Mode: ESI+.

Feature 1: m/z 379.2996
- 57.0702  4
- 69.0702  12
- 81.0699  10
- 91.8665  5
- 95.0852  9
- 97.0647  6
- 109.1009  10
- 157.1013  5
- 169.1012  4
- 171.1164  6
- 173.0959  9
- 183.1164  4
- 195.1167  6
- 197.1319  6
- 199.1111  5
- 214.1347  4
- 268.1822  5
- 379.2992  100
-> Likely formula C27H38O ([M+H]+, ion C27H39O+). Likely class: Steroids and steroid derivatives. Elutes at 9.3 min.
Assigned peaks: m/z 57.0702 C4H9+ | m/z 69.0702 C5H9+ | m/z 81.0699 C6H9+ | m/z 95.0852 C7H11+ | m/z 97.0647 C6H9O+ | m/z 109.1009 C8H13+ | m/z 157.1013 C12H13+ | m/z 169.1012 C13H13+ | m/z 171.1164 C13H15+ | m/z 173.0959 C12H13O+ | m/z 183.1164 C14H15+ | m/z 195.1167 C15H15+ | m/z 197.1319 C15H17+ | m/z 199.1111 C14H15O+ | m/z 214.1347 C15H18O+• | m/z 268.1822 C19H24O+• | m/z 379.2992 C27H39O+ (precursor)
Candidates for C27H38O [M+H]+, with the chance of each: 20% CC(C)=CCCC(C)C1CCC2=C3C=CC4=CC(=O)CCC4(C)C3CCC21C (in silico) | 80% none of these

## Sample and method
Source given for the study: environmental samples
Instrument: Q Exactive
Preparation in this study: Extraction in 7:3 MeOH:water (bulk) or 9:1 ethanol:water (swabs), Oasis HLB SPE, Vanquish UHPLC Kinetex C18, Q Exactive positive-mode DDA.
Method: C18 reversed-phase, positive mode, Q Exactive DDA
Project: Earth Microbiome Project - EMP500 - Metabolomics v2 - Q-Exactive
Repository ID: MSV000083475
